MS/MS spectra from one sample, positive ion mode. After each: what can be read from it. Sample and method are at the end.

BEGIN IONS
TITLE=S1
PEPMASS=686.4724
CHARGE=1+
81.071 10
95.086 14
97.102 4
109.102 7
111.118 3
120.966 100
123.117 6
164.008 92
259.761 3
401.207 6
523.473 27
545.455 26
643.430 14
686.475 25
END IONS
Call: The ion is C35H70NNaO8P+. Class: Glycerophospholipids. Confidence 0.97. It comes off at 517 s.
Fragment ions: 686.475: precursor | 643.430: C33H65NaO8P+ loss of C2H5N | 545.455: C33H62NaO4+ | 523.473: C33H63O4+ | 401.207: C18H35NaO6P+ | 164.008: C2H8NNaO4P+ | 123.117: C9H15+ | 109.102: C8H13+ | 95.086: C7H11+ | 81.071: C6H9+

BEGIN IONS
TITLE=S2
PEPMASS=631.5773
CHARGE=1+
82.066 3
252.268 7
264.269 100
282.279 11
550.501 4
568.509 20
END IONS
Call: Tentatively the lipid Cer 40:5;O2 (C40H71NO3, [M+NH4]+). Confidence 0.62. It comes off at 545 s.
Fragment ions: 568.509: C38H66NO2+ loss of C2H9NO | 282.279: C18H36NO+ | 264.269: C18H34N+ | 252.268: C17H34N+

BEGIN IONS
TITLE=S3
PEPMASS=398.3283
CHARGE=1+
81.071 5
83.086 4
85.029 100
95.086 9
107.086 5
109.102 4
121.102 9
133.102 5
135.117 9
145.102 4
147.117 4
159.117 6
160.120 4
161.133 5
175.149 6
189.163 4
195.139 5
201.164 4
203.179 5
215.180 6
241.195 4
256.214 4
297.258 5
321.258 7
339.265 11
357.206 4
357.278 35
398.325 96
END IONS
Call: Low-mass fragments fit 161.133 C12H17+, 159.117 C12H15+, 135.117 C10H15+, 133.102 C10H13+, 107.086 C8H11+, 95.086 C7H11+, 85.029 C4H5O2+. No formula scored well. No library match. It comes off at 329 s.

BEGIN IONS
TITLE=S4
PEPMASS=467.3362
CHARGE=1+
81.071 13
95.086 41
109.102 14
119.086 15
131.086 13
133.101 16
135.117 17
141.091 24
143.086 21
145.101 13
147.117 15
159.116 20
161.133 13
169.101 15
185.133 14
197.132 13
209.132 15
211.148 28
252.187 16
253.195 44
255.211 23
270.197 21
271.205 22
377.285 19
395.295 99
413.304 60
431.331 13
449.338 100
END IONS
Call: Ion C27H47O6+, likely [M+H]+ of C27H46O6; structure open. Confidence 0.93. It comes off at 272 s.
Structure candidates for C27H46O6 [M+H]+, most likely first: CC(CCC(O)C(C)C1C(O)CC2C3C(O)CC4CC(O)CCC4(C)C3CCC21C)C(=O)O 23% | CC(CCC(O)C(C)C1CCC2C3C(O)CC4CC(O)CCC4(C)C3CC(O)C12C)C(=O)O 13% | CC(CCC(O)C(C)C1CC(O)C2C3C(O)CC4CC(O)CCC4(C)C3CCC12C)C(=O)O 5% | something else 59%
Fragment ions: 413.304: C27H41O3+ loss of 3 H2O | 395.295: C27H39O2+ loss of H8O4 | 377.285: C27H37O+ loss of H10O5 | 255.211: C19H27+ | 253.195: C19H25+ | 252.187: C19H24+• | 211.148: C16H19+ | 197.132: C15H17+ | 185.133: C14H17+ | 169.101: C13H13+ | 161.133: C12H17+ | 159.116: C12H15+ | 147.117: C11H15+ | 145.101: C11H13+ | 143.086: C11H11+ | 141.091: C8H13O2+ | 135.117: C10H15+ | 133.101: C10H13+ | 131.086: C10H11+ | 119.086: C9H11+ | 109.102: C8H13+ | 95.086: C7H11+ | 81.071: C6H9+

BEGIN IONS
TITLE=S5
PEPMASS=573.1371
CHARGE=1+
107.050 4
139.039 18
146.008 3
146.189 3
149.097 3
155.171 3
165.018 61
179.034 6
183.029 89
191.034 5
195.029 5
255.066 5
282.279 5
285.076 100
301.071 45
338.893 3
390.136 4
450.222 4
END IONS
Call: Low-mass fragments fit 139.039 C7H7O3+. Ranked ion formulas (unconfirmed): C31H25O11+ (score 0.17, explains 75%). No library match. It comes off at 314 s.

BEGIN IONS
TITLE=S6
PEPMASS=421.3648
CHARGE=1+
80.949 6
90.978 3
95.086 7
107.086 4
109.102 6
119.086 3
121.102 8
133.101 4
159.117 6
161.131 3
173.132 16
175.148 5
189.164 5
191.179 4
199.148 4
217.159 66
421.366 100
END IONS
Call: Low-mass fragments fit 173.132 C13H17+, 159.117 C12H15+, 133.101 C10H13+, 119.086 C9H11+, 95.086 C7H11+. Ranked ion formulas (unconfirmed): C25H50NaO3+ (score 0.16, explains 70%). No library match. It comes off at 519 s.

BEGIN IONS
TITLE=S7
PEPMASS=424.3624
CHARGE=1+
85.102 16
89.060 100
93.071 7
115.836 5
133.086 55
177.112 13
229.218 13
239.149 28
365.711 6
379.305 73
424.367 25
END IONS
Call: [M+NH4]+ of C22H46O6; a weak lead is Laureth-5, CCCCCCCCCCCCOCCOCCOCCOCCOCCO or something close to it. Class: Organooxygen compounds. Confidence 0.69. It comes off at 364 s.
Structure candidates for C22H46O6 [M+NH4]+, most likely first: Laureth-5, CCCCCCCCCCCCOCCOCCOCCOCCOCCO 69% | CCCCCCCC(C)CCCOCCOCCOCCOCCOCCO 3% | CCCCCCCCC(C)CCOCCOCCOCCOCCOCCO 3% | something else 25%
Fragment ions: 424.367: precursor | 379.305: C20H43O6+ loss of C2H7N | 239.149: C10H23O6+ | 85.102: C6H13+

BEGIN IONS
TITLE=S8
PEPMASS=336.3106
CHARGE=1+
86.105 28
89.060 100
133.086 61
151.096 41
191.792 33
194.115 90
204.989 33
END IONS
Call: [M+NH4]+ of C18H38O4; a weak lead is Triethylene Glycol Monododecyl Ether, CCCCCCCCCCCCOCCOCCOCCO or something close to it. Confidence 0.59. It comes off at 365 s.
Structure candidates for C18H38O4 [M+NH4]+, most likely first: Triethylene Glycol Monododecyl Ether, CCCCCCCCCCCCOCCOCCOCCO 31% | something else 69%
Fragment ions: 151.096: C6H15O4+

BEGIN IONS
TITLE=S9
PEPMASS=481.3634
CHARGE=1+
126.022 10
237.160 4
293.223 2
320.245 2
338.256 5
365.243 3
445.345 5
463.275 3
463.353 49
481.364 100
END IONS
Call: Tentative composition C27H49N2O5+. Confidence 0.59. It comes off at 275 s.
Fragment ions: 481.364: precursor | 463.353: C27H47N2O4+ loss of H2O | 365.243: C20H33N2O4+ | 293.223: C17H29N2O2+ | 237.160: C13H21N2O2+

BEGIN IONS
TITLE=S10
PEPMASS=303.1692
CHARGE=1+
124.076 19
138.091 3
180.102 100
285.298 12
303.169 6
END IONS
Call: Tentative composition C17H23N2O3+. Confidence 0.53. It comes off at 318 s.
Fragment ions: 303.169: precursor | 180.102: C10H14NO2+ | 124.076: C7H10NO+

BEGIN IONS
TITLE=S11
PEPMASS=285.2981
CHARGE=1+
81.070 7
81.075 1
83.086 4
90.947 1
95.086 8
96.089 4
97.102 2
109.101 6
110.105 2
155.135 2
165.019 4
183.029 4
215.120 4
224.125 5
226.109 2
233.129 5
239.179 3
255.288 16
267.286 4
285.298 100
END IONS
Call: Losses from the precursor: CH2O to 255.288. Low-mass fragments fit 83.086 C6H11+, 81.070 C6H9+. No formula scored well. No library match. It comes off at 321 s.

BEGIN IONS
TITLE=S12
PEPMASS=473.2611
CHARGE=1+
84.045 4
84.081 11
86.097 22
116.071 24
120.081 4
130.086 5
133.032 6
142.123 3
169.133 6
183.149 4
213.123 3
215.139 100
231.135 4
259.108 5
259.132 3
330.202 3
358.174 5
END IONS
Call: Low-mass fragments fit 169.133 C9H17N2O+, 116.071 C5H10NO2+, 86.097 C5H12N+, 84.081 C5H10N+. Possible markers: 86.097 (leucine or isoleucine immonium). No formula scored well. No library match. It comes off at 24 s.

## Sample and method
Source: Mus musculus
MS platform: Q Exactive
Preparation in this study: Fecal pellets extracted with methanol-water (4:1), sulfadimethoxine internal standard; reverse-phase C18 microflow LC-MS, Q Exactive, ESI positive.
Run details: method: C18 reverse phase, ESI positive, Q Exactive, microflow; diet phase: returned to normal diet; health: healthy; time: day 96; material: feces; extract: methanol-water (4:1); treatment: iron-supplemented diet (0.6% Fe)
Data set: 09182020 Mouse diet study microflow
